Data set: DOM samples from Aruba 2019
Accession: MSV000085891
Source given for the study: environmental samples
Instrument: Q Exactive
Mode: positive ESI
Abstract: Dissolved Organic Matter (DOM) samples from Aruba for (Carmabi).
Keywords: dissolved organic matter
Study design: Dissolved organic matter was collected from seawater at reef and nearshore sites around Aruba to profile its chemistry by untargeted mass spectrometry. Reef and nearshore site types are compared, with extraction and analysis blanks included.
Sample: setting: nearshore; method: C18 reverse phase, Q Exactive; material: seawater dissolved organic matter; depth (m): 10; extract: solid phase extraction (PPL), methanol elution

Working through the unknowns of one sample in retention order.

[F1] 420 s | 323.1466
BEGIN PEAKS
[81.0705]=21.8 C6H9+
[93.0703]=21.9 C7H9+
[109.1014]=40.4 C8H13+
[119.0858]=24.4 C9H11+
[123.0806]=25.4 C8H11O+
[145.1012]=21.4 C11H13+
[159.1171]=21.7 C12H15+
[161.0961]=24.6 C11H13O+
[189.0907]=22.0 C12H13O2+
[209.0807]=34.1 C11H13O4+
[217.1226]=27.7 C14H17O2+
[259.1695]=29.1
[263.1278]=25.4 C15H19O4+ (H5NaO2 lost)
[277.1794]=26.8
[287.1644]=37.8
[305.1379]=22.7
[305.1748]=65.6
[323.1467]=100.0 C15H24NaO6+ (precursor)
END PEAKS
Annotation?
Ion formula C15H24NaO6+; adduct and structure open. Another ion of the same compound would help confirm this. (p = 0.94)

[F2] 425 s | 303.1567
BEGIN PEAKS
[81.0705]=7.7 C6H9+
[93.0702]=8.2 C7H9+
[95.0859]=10.8 C7H11+
[107.0859]=12.2 C8H11+
[109.1015]=10.6 C8H13+
[121.1012]=8.3 C9H13+
[133.1010]=7.7 C10H13+
[135.0802]=8.0 C9H11O+
[143.0339]=85.3 C6H7O4+
[145.1012]=7.7 C11H13+
[158.1176]=13.0
[241.1431]=100.0 C13H21O4+ (C3H3Na lost)
[245.1152]=14.2 C13H18NaO3+ (C3H6O lost)
[257.1538]=7.8
[285.1223]=18.6
[285.1495]=8.0
[285.1856]=9.2
[303.1577]=54.8 C16H24NaO4+ (precursor)
END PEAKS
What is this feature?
Best ion formula, uncertain: C16H24NaO4+. (p = 0.60)

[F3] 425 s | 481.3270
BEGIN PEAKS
[81.0705]=14.3 C6H9+
[95.0861]=11.7 C7H11+
[121.1015]=9.9 C9H13+
[123.0808]=9.5 C8H11O+
[138.0915]=15.4 C8H12NO+
[145.1013]=11.0 C11H13+
[199.1478]=11.9 C15H19+
[209.1330]=16.9 C16H17+
[227.1435]=27.1 C16H19O+
[235.1478]=17.8 C18H19+
[253.1590]=16.0 C18H21O+
[317.2260]=38.4 C24H29+
[335.2368]=100.0 C24H31O+
[353.2462]=27.0
[410.2682]=38.8 C26H36NO3+ (H9NO3 lost)
[428.2792]=64.0 C26H38NO4+ (2 H2O + NH3 lost)
[446.2896]=93.4 C26H40NO5+ (H2O + NH3 lost)
[464.2997]=28.3 C26H42NO6+ (NH3 lost)
END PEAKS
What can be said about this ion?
Tentatively 7-oxo-glycodeoxycholate, CC(CCC(=O)NCC(=O)O)C1CCC2C3C(=O)CC4CC(O)CCC4(C)C3CC(O)C12C or a related isomer (C26H41NO6, [M+NH4]+). (p = 0.52).
Candidates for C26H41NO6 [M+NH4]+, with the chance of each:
- 7-oxo-glycodeoxycholate, CC(CCC(=O)NCC(=O)O)C1CCC2C3C(=O)CC4CC(O)CCC4(C)C3CC(O)C12C, p=35%
- not listed, p=65%

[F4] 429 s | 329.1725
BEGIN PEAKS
[81.0705]=3.9 C6H9+
[91.0547]=3.4 C7H7+
[93.0702]=4.5 C7H9+
[95.0495]=3.4 C6H7O+
[95.0859]=5.6 C7H11+
[105.0703]=3.9 C8H9+
[107.0858]=4.4 C8H11+
[109.1015]=3.5 C8H13+
[119.0858]=3.6 C9H11+
[121.1013]=3.8 C9H13+
[133.1014]=4.0 C10H13+
[207.0798]=5.0
[247.1117]=8.1
[265.1220]=13.0
[283.1684]=3.2
[293.1164]=4.2
[311.1648]=6.3
[329.1726]=100.0 C18H26NaO4+ (precursor)
END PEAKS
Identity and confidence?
Ion formula C18H26NaO4+; adduct and structure open. Another ion of the same compound would help confirm this. (p = 0.94)

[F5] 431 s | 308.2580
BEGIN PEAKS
[81.0706]=1.1 C6H9+
[95.0857]=0.9 C7H11+
[98.0604]=4.9 C5H8NO+
[109.1013]=0.8 C8H13+
[116.0708]=17.6 C5H10NO2+
[123.0807]=0.9 C8H11O+
[124.0836]=0.9
[151.0753]=3.9 C9H11O2+
[152.0788]=3.9
[184.1332]=13.3 C10H18NO2+
[190.1309]=1.5
[208.1413]=2.3
[219.1737]=1.0 C15H23O+ (C4H11NO lost)
[240.1958]=0.9 C14H26NO2+ (C5H8 lost)
[273.1481]=1.4
[290.1796]=1.2
[291.1586]=1.5
[308.2580]=100.0 C19H34NO2+ (precursor)
END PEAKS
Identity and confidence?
Best ion formula, uncertain: C19H34NO2+. This scan alone may not settle the call. (p = 0.75)

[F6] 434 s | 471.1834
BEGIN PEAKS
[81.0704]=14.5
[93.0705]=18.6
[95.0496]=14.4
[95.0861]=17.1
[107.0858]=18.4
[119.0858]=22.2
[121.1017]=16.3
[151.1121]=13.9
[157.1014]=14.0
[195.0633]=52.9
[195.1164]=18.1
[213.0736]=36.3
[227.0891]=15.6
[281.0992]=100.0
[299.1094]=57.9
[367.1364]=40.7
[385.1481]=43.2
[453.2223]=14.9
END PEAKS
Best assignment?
Candidate ion formulas, none certain: C20H32NaO11+ (88% of fragment height). If right, neutral C20H32O11, [M+Na]+. Under C20H32NaO11+: fragments: 385.1481 C16H26NaO9+, 367.1364 C16H24NaO8+, 299.1094 C12H20NaO7+, 281.0992 C12H18NaO6+, 227.0891 C9H16NaO5+, 213.0736 C8H14NaO5+, 195.1164 C15H15+, 195.0633 C8H12NaO4+, 157.1014 C12H13+, 151.1121 C10H15O+, 121.1017 C9H13+, 119.0858 C9H11+, 107.0858 C8H11+, 95.0861 C7H11+, 95.0496 C6H7O+, 93.0705 C7H9+, 81.0704 C6H9+.

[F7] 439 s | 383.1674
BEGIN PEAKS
[81.0704]=5.5 C6H9+
[93.0702]=6.1 C7H9+
[95.0860]=8.0 C7H11+
[107.0858]=6.3 C8H11+
[109.1015]=5.7 C8H13+
[111.0805]=5.5 C7H11O+
[119.0859]=5.9 C9H11+
[121.1012]=6.5 C9H13+
[133.1011]=7.9 C10H13+
[135.1170]=5.5 C10H15+
[145.1011]=6.4 C11H13+
[149.0960]=5.0 C10H13O+
[159.1170]=5.6 C12H15+
[229.0016]=8.0
[230.0006]=13.4
[242.0179]=7.7
[348.1896]=6.6
[383.1677]=100.0 C17H28NaO8+ (precursor)
END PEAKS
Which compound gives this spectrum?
Likely formula C17H28O8 ([M+Na]+, ion C17H28NaO8+). Another ion of the same compound would help confirm this. (p = 0.88)

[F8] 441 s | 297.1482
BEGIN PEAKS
[93.0704]=16.1 C7H9+
[95.0860]=13.9 C7H11+
[99.0444]=16.8 C5H7O2+
[107.0858]=13.9 C8H11+
[109.1014]=13.8 C8H13+
[121.1013]=14.4 C9H13+
[123.0805]=13.0 C8H11O+
[183.0806]=19.6 C13H11O+
[195.0806]=33.0 C14H11O+
[197.0961]=40.1 C14H13O+
[233.0961]=51.2 C17H13O+ (C2H8O2 lost)
[233.1530]=19.0
[235.1118]=33.9 C17H15O+ (C2H6O2 lost)
[238.2161]=17.7
[261.1262]=53.3
[261.1492]=12.4
[279.1361]=56.1
[297.1481]=100.0 C19H21O3+ (precursor)
END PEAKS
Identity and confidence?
Ion formula C19H21O3+; adduct and structure open. (p = 0.99)

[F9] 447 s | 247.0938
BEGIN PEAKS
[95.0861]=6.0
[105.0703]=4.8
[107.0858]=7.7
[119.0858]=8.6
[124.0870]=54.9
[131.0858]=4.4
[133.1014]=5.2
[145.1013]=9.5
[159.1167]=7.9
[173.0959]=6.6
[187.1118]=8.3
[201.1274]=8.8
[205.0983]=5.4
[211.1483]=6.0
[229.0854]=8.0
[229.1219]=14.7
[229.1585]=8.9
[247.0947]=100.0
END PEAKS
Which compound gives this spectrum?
Likely formula C12H16O4 ([M+Na]+, ion C12H16NaO4+).

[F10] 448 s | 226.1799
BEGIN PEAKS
[81.0706]=2.4 C6H9+
[83.0861]=2.4 C6H11+
[95.0860]=2.9 C7H11+
[105.0338]=5.5 C7H5O+
[106.0371]=7.6
[107.0859]=1.5
[110.0969]=4.9 C7H12N+
[137.1322]=1.5
[138.0914]=4.9 C8H12NO+ (C5H12O lost)
[139.0389]=2.0
[149.0598]=8.4
[150.0630]=22.9
[165.1272]=2.1 C11H17O+ (C2H7NO lost)
[180.1746]=16.0 C12H22N+ (CH2O2 lost)
[198.1854]=2.5 C12H24NO+ (CO lost)
[208.1695]=49.8 C13H22NO+ (H2O lost)
[209.1164]=2.2
[226.1800]=100.0 C13H24NO2+ (precursor)
END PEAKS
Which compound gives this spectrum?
Ion formula C13H24NO2+; adduct and structure open. This scan alone may not settle the call. (p = 0.96)

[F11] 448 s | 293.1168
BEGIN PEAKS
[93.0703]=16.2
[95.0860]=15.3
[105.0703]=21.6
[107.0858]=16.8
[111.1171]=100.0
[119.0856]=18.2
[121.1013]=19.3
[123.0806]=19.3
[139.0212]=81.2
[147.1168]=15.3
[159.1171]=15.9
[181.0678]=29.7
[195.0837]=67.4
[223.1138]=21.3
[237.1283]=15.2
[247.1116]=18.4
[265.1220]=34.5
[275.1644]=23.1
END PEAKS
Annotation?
Best ion formula, uncertain: C19H17O3+.

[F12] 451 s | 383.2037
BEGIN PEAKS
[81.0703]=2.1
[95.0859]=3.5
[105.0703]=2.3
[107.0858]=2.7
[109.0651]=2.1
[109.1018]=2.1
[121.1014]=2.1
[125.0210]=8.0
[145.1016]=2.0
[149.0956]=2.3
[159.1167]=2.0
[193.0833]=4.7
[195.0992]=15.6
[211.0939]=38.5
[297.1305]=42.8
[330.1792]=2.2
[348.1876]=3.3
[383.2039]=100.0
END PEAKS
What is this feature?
Fragments with one fitting formula: 109.1018 C8H13+, 107.0858 C8H11+, 105.0703 C8H9+, 95.0859 C7H11+. Candidate ion formulas, none certain: C18H32NaO7+ (89% of fragment height).

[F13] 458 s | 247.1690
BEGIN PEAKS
[95.0860]=14.1 C7H11+
[105.0703]=12.8 C8H9+
[107.0859]=13.4 C8H11+
[119.0858]=17.9 C9H11+
[124.0870]=100.0
[131.0855]=12.6 C10H11+
[133.1013]=17.7 C10H13+
[145.1012]=35.7 C11H13+
[159.1167]=31.2 C12H15+ (C4H8O2 lost)
[173.1327]=15.3 C13H17+ (C3H6O2 lost)
[187.1112]=18.8 C13H15O+ (C3H8O lost)
[191.1062]=14.2 C12H15O2+ (C4H8 lost)
[201.1273]=19.8 C14H17O+ (C2H6O lost)
[201.1635]=21.4 C15H21+ (CH2O2 lost)
[205.1229]=11.2 C13H17O2+ (C3H6 lost)
[219.1741]=35.4 C15H23O+ (CO lost)
[229.1212]=16.6
[247.1696]=52.6 C16H23O2+ (precursor)
END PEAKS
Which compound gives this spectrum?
Ion formula C16H23O2+; adduct and structure open. (p = 1.00)

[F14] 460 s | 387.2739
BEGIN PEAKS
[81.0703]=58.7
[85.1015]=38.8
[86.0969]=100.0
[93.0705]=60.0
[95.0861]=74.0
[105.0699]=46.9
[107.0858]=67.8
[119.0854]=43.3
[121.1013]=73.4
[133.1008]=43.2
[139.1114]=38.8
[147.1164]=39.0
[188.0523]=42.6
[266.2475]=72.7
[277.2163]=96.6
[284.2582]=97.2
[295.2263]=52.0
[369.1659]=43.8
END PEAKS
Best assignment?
Fragments with one fitting formula: 139.1114 C9H15O+, 133.1008 C10H13+, 121.1013 C9H13+, 119.0854 C9H11+, 107.0858 C8H11+, 105.0699 C8H9+, 95.0861 C7H11+, 93.0705 C7H9+, 86.0969 C5H12N+, 85.1015 C6H13+, 81.0703 C6H9+. Often a marker: 86.0969 (leucine or isoleucine immonium); isomers are possible.

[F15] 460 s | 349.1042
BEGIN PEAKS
[81.0705]=4.5 C6H9+
[93.0705]=5.2 C7H9+
[95.0859]=6.7 C7H11+
[107.0858]=5.5 C8H11+
[109.0652]=4.5 C7H9O+
[119.0857]=6.4 C9H11+
[121.1014]=5.1 C9H13+
[123.0805]=8.9 C8H11O+
[133.1012]=4.3 C10H13+
[145.1014]=4.5 C11H13+
[147.1165]=4.0 C11H15+
[151.0755]=4.0 C9H11O2+
[157.1009]=4.0 C12H13+
[159.1167]=4.4 C12H15+
[285.1844]=6.5
[313.1796]=8.6
[331.1902]=12.1
[349.1044]=100.0 C19H18NaO5+ (precursor)
END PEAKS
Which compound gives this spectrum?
Ion formula C19H18NaO5+; adduct and structure open. Another ion of the same compound would help confirm this. (p = 0.98)

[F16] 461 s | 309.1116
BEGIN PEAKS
[81.0704]=46.3 C6H9+
[85.0653]=100.0 C5H9O+
[93.0703]=41.7 C7H9+
[95.0860]=53.7 C7H11+
[97.0651]=45.2 C6H9O+
[105.0704]=41.3 C8H9+
[107.0860]=51.3 C8H11+
[109.0652]=43.0 C7H9O+
[109.1015]=40.5
[119.0856]=40.3 C9H11+
[121.1010]=46.8
[123.0805]=45.6 C8H11O+
[133.1011]=52.0
[155.1064]=59.5
[245.1535]=43.0
[273.1845]=47.5
[291.1588]=64.2
[291.1947]=50.2
END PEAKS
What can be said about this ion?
Best ion formula, uncertain: C19H17O4+. (p = 0.87)

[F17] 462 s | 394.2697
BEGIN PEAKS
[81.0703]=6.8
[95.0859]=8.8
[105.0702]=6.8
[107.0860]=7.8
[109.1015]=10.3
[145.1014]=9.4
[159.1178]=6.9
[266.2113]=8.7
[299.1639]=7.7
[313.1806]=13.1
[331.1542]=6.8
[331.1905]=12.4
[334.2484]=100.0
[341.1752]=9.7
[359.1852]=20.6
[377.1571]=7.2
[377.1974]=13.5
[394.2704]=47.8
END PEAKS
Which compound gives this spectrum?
Mass differences fit C2H4O2 to 334.2484. Fragments with one fitting formula: 145.1014 C11H13+, 109.1015 C8H13+, 107.0860 C8H11+, 105.0702 C8H9+, 95.0859 C7H11+, 81.0703 C6H9+. Candidate ion formulas, none certain: C21H36N3O4+ (56% of fragment height).

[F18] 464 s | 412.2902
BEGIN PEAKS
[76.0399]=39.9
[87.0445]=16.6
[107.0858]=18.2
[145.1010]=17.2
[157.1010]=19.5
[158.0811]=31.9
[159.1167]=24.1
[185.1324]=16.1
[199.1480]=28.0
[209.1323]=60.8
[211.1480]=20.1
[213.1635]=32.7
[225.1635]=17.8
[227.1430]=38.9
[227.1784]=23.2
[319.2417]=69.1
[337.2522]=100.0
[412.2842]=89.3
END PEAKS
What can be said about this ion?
Fragments with one fitting formula: 159.1167 C12H15+, 158.0811 C7H12NO3+, 157.1010 C12H13+, 145.1010 C11H13+, 107.0858 C8H11+, 87.0445 C4H7O2+, 76.0399 C2H6NO2+.

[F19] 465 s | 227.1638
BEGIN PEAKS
[81.0705]=23.5 C6H9+
[85.0652]=20.8 C5H9O+
[93.0703]=19.2 C7H9+
[95.0860]=21.5 C7H11+
[97.0652]=13.0 C6H9O+
[107.0858]=31.8 C8H11+
[109.1014]=20.6 C8H13+
[121.1013]=20.4 C9H13+
[123.1170]=18.6 C9H15+
[133.1012]=60.7 C10H13+ (C3H10O3 lost)
[135.1168]=16.0 C10H15+ (C3H8O3 lost)
[147.1168]=26.0 C11H15+ (C2H8O3 lost)
[149.1324]=96.5 C11H17+ (C2H6O3 lost)
[151.1116]=19.2 C10H15O+ (C3H8O2 lost)
[163.1481]=91.3 C12H19+ (CH2O2 + H2O lost)
[173.1326]=33.1 C13H17+ (3 H2O lost)
[191.1430]=64.1 C13H19O+ (2 H2O lost)
[209.1530]=100.0 C13H21O2+ (H2O lost)
END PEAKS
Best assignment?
Likely formula C13H22O3 ([M+H]+, ion C13H23O3+). (p = 0.86).
Candidates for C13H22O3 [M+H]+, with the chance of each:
- tridecane-2,7,12-trione, CC(=O)CCCCC(=O)CCCCC(C)=O, p=21%
- not listed, p=79%

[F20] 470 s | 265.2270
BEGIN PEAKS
[93.0705]=7.6 C7H9+
[95.0860]=12.2 C7H11+
[105.0702]=6.9 C8H9+
[107.0859]=9.1 C8H11+
[109.1015]=8.5 C8H13+
[119.0493]=29.0 C8H7O+
[119.0858]=10.2 C9H11+
[121.1014]=9.1 C9H13+
[131.0854]=6.6 C10H11+
[145.1010]=9.0 C11H13+
[149.0958]=6.8 C10H13O+
[159.1166]=6.9
[192.1382]=100.0 C12H18NO+ (C4H11N lost)
[205.1225]=11.8
[207.1022]=9.0
[219.1375]=13.9
[247.1328]=12.4
[247.1693]=17.6
END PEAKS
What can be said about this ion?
Best ion formula, uncertain: C16H29N2O+. The call may need more than this one scan. (p = 0.65)

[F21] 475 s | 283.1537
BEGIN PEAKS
[81.0704]=6.0 C6H9+
[83.0861]=18.7 C6H11+
[85.0289]=19.0 C4H5O2+
[95.0859]=8.1 C7H11+
[107.0858]=55.8 C8H11+
[121.1014]=7.9 C9H13+
[125.0962]=100.0 C8H13O+
[139.0753]=17.5 C8H11O2+
[139.1116]=9.2 C9H15O+
[141.0546]=24.7 C7H9O3+
[145.1012]=15.7 C11H13+
[149.0597]=27.8 C9H9O2+
[165.0911]=6.5 C10H13O2+
[181.1222]=43.3 C11H17O2+
[187.1118]=8.9 C13H15O+ (C2H8O4 lost)
[205.1222]=26.3 C13H17O2+ (C2H6O3 lost)
[223.1327]=77.2 C13H19O3+ (C2H4O2 lost)
[247.1690]=5.2
END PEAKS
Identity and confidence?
Likely formula C15H22O5 ([M+H]+, ion C15H23O5+). (p = 0.89)

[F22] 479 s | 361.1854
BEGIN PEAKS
[81.0705]=42.7 C6H9+
[83.0496]=32.0 C5H7O+
[93.0705]=32.2 C7H9+
[95.0860]=37.1 C7H11+
[107.0859]=30.4 C8H11+
[109.1015]=28.0 C8H13+
[111.0443]=97.4 C6H7O2+
[115.0755]=38.7 C6H11O2+
[121.1014]=28.6 C9H13+
[129.0548]=65.3 C6H9O3+
[133.1012]=29.6 C10H13+
[143.0702]=86.6 C7H11O3+
[145.1017]=29.0 C11H13+
[161.0811]=72.1 C7H13O4+
[201.1113]=36.8
[215.1271]=100.0 C11H19O4+
[275.0883]=36.1
[343.1907]=51.1
END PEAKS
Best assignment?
Likely formula C17H28O8 ([M+H]+, ion C17H29O8+). (p = 0.81)

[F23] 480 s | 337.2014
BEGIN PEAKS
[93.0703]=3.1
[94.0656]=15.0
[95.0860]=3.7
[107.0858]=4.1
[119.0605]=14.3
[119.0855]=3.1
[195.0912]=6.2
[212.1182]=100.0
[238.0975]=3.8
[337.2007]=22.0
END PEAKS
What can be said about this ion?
Best ion formula, uncertain: C19H29O5+. This scan alone may not settle the call. Some main peaks are unassigned, so the spectrum may be mixed.

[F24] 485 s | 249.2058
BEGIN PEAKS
[93.0705]=35.3 C7H9+
[105.0702]=45.4 C8H9+
[107.0857]=35.3 C8H11+
[109.1013]=38.4 C8H13+
[115.1120]=100.0 C7H15O+
[117.0911]=79.5 C6H13O2+
[119.0858]=47.3 C9H11+
[121.1015]=35.1 C9H13+
[133.1012]=46.7 C10H13+
[145.1012]=41.1
[147.1167]=38.3 C11H15+
[161.1323]=32.1 C12H17+ (CH12O4 lost)
[171.1167]=34.4
[173.1535]=74.7 C10H21O2+ (C3H8O2 lost)
[189.1270]=53.3
[203.1429]=50.9
[231.1376]=88.4
[231.1736]=37.0
END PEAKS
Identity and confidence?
Likely formula C13H28O4 ([M+H]+, ion C13H29O4+). (p = 0.88)

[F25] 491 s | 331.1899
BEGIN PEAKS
[81.0706]=21.6 C6H9+
[93.0705]=18.6 C7H9+
[95.0860]=26.0 C7H11+
[105.0702]=16.2 C8H9+
[107.0859]=25.3 C8H11+
[119.0857]=12.8 C9H11+
[121.1014]=21.3 C9H13+
[133.1013]=18.6 C10H13+
[135.0805]=12.5 C9H11O+
[145.1013]=14.6 C11H13+
[147.1170]=12.8 C11H15+
[151.1114]=13.6 C10H15O+
[157.1010]=13.3 C12H13+
[277.2161]=44.2
[285.1847]=17.1 C19H25O2+ (CH2O2 lost)
[295.2270]=61.7
[313.1796]=33.3 C20H25O3+ (H2O lost)
[331.1894]=100.0 C20H27O4+ (precursor)
END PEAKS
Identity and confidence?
Ion formula C20H27O4+; adduct and structure open. (p = 1.00)
